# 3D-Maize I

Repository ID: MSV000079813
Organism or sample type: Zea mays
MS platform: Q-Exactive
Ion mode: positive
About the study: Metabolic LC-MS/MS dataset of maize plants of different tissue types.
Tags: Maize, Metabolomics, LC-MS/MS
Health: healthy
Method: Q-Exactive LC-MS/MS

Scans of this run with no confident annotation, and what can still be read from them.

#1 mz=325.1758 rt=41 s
84.0814 100 C5H10N+
85.0855 5
127.1232 65 C7H15N2+
128.1279 4
163.0404 5
164.0351 4 C8H6NO3+
170.9765 9
188.9259 4
188.9874 4
191.0730 10 C14H9N+•
207.9725 9
216.9794 17
218.9831 13
239.9994 8
Interpretation: Tentative composition C16H25N2O5+. Another ion of the same compound would help confirm this.

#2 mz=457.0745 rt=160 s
155.0338 8 C7H7O4+
189.0936 8
219.1016 100 C13H15O3+
220.1065 5
325.0311 47 C15H10NaO7+
326.0403 7
457.0742 47 C20H18NaO11+ precursor
Interpretation: Tentative composition C20H18NaO11+.

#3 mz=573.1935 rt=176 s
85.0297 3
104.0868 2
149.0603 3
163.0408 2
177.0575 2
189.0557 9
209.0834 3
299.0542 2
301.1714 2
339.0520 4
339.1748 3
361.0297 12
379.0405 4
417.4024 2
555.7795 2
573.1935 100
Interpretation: The ion is C27H34NaO12+. Another ion of the same compound would help confirm this.
